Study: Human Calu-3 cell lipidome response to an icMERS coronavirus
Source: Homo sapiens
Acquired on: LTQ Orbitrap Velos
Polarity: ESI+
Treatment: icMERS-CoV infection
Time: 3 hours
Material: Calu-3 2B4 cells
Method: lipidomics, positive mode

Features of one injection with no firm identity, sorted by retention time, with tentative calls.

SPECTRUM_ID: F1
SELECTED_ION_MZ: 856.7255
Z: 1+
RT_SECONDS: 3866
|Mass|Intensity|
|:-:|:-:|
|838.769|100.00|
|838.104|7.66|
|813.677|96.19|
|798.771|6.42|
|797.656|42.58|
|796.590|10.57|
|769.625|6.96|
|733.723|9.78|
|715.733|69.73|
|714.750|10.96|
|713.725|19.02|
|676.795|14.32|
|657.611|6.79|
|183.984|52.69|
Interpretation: Best ion formula, uncertain: C50H98NO9+. This scan alone may not settle the call.

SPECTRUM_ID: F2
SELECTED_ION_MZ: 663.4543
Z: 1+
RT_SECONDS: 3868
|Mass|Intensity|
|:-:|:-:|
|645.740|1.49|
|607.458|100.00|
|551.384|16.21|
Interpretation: The ion is C42H64O4P+. This scan alone may not settle the call. Much of the strong signal is not assigned to this ion.

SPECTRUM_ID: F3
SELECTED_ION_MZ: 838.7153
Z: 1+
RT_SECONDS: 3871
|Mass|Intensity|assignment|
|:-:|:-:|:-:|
|780.619|7.25||
|677.666|4.73||
|661.670|10.06||
|659.654|21.02||
|656.627|12.72|C48H80+•|
|655.621|4.04||
|647.654|4.61||
|311.315|5.85||
|310.311|9.02|C20H40NO+|
|293.304|66.02||
|292.301|100.00|C20H38N+|
|281.304|12.29||
|280.300|19.98|C19H38N+|
|184.074|3.30||
Interpretation: A weak lead: HexCer 44:2;O2, C50H95NO8, [M+H]+.

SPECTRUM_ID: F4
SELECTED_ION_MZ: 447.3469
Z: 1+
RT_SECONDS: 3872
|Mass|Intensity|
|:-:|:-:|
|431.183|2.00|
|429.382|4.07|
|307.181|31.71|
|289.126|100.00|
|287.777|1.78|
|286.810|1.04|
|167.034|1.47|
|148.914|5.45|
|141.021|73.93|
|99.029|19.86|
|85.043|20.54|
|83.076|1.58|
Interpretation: Best ion formula, uncertain: C28H47O4+. This scan alone may not settle the call. Much of the strong signal is not assigned to this ion.

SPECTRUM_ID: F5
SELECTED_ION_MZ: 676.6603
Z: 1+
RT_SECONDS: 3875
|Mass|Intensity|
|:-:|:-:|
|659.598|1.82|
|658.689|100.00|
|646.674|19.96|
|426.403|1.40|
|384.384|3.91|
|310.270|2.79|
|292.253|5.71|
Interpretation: Best ion formula, uncertain: C44H86NO3+. Much of the strong signal is not assigned to this ion.

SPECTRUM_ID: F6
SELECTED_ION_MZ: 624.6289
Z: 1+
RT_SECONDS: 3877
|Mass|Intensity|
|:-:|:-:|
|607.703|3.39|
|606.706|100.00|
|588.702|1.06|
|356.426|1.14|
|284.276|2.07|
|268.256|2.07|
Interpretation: The ion is C40H82NO3+. This scan alone may not settle the call. Much of the strong signal is not assigned to this ion.

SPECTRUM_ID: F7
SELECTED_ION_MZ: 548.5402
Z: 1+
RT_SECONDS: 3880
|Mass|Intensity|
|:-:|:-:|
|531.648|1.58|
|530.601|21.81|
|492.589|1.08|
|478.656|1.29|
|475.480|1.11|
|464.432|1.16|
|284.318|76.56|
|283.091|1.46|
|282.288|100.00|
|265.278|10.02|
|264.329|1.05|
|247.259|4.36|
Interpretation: The ion is C36H70NO2+. This scan alone may not settle the call. Much of the strong signal is not assigned to this ion.

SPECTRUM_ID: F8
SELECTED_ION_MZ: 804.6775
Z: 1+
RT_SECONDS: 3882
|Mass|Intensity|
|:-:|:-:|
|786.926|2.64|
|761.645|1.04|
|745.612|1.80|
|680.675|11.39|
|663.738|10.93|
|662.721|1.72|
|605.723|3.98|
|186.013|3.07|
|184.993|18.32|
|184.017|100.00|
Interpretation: Best ion formula, uncertain: C46H93NO7P+. What was isolated is the M+2 isotope of that ion.

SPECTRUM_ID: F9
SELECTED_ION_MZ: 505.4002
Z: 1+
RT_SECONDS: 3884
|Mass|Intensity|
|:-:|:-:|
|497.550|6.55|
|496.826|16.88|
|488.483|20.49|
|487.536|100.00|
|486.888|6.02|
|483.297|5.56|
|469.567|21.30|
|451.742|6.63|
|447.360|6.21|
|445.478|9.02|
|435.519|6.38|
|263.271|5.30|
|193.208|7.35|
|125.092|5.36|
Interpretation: Best ion formula, uncertain: C30H53N2O4+. This scan alone may not settle the call.

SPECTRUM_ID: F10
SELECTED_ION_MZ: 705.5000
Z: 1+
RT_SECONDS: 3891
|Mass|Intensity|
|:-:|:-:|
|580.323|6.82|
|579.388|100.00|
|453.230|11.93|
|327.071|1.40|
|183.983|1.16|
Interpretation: Best ion formula, uncertain: C45H70O4P+. This scan alone may not settle the call. Much of the strong signal is not assigned to this ion.

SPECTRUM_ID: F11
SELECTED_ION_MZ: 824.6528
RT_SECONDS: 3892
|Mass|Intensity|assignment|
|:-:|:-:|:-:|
|824.652|24.39|precursor|
|781.576|1.72||
|765.577|100.00|C43H83NaO7P+|
|683.596|4.14||
|661.614|2.78||
|641.586|16.78||
|619.603|31.52||
|184.074|39.40||
|164.009|3.55||
|146.982|21.11|C2H5NaO4P+|
Interpretation: Best ion formula, uncertain: C46H92NNaO7P+. Class: Glycerophospholipids.

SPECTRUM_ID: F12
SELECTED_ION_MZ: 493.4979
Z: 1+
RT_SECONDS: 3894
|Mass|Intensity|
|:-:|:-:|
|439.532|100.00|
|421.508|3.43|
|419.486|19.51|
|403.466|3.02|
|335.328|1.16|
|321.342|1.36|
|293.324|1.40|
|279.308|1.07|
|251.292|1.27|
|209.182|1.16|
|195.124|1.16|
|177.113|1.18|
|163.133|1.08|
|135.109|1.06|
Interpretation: Best ion formula, uncertain: C33H65O2+. This scan alone may not settle the call. Much of the strong signal is not assigned to this ion.

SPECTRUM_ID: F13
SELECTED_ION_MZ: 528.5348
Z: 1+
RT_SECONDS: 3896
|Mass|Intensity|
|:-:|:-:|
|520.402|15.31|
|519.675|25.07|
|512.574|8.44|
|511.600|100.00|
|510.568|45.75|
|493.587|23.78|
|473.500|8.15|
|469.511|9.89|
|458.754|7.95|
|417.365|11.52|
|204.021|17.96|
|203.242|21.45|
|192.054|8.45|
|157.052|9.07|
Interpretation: Best ion formula, uncertain: C33H70NO3+. This scan alone may not settle the call. Much of the strong signal is not assigned to this ion.

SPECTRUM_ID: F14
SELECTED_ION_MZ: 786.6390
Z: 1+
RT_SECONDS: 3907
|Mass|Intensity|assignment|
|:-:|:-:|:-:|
|768.722|18.35||
|645.689|3.64||
|474.429|19.53||
|448.413|5.74||
|446.344|1.43||
|423.430|5.93||
|420.373|20.62||
|395.386|31.10||
|392.345|100.00||
|367.360|4.46||
|364.307|13.26||
|313.332|2.12||
|294.325|2.76||
|184.016|4.42|C7H7NO3P+|
Interpretation: A weak lead: PE O-40:2, C45H88NO7P, [M+H]+. This scan alone may not settle the call.

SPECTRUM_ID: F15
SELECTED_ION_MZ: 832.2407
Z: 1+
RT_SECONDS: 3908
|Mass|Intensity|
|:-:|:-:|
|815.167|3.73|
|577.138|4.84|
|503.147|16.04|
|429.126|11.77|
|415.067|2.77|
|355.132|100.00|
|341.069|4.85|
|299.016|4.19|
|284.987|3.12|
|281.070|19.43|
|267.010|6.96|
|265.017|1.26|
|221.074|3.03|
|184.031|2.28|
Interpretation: Reads as siloxane background ion. This scan alone may not settle the call.
